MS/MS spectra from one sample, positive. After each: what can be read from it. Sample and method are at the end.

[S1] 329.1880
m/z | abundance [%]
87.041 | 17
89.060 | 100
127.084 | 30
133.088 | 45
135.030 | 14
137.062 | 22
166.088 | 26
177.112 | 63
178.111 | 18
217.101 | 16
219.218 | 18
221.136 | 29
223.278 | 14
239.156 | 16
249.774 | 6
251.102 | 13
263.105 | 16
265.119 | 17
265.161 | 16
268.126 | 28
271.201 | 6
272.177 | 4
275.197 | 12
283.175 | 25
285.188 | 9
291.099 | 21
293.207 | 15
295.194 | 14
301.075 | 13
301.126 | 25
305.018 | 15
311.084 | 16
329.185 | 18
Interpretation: Tentative composition C19H25N2O3+. A better scan would help confirm this. Much of the strong signal is not assigned to this ion. tR 3.0 min.

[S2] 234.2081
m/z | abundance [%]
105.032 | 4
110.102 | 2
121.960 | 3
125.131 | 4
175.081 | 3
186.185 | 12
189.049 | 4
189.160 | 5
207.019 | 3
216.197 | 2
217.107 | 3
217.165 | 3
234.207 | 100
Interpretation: Composition C12H28NO3+; not identified further. A better scan would help confirm this. tR 3.5 min.

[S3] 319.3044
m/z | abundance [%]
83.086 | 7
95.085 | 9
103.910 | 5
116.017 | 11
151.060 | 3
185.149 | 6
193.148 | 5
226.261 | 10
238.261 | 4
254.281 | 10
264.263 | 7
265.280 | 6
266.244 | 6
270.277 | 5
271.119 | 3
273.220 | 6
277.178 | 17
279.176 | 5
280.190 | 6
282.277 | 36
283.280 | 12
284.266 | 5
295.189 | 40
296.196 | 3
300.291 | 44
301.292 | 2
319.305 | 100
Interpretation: Mass differences fit H2O + NH3 to 284.266. Fragments with one fitting formula: 95.085 C7H11+, 83.086 C6H11+. Formula: undetermined. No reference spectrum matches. tR 5.5 min.

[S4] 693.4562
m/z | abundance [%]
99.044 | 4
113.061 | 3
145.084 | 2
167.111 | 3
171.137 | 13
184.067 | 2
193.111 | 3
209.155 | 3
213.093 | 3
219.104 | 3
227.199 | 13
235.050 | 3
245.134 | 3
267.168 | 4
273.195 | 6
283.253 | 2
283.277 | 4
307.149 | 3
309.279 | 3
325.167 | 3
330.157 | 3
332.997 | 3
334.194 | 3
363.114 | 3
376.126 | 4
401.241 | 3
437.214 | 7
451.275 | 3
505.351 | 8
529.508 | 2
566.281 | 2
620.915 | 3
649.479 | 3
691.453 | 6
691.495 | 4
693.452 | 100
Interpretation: Composition C37H66NaO10+; not identified further. A better scan would help confirm this. tR 8.2 min.

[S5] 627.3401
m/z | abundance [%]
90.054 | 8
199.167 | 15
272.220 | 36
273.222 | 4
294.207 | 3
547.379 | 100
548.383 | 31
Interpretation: Ion C27H56NaO12S+, likely [M+Na]+ of C27H56O12S; structure open. Another ion of the same compound would help confirm this. tR 5.7 min.
Assigned peaks: 547.379 C27H56NaO9+ (loss of SO3)

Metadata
Sample origin: Homo sapiens
Mass spectrometer: maXis
Preparation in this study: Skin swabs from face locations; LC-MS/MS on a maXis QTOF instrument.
Time: day 14, 0 hours after use
Material: facial skin swab
Treatment: Colgate facial cleanser
Data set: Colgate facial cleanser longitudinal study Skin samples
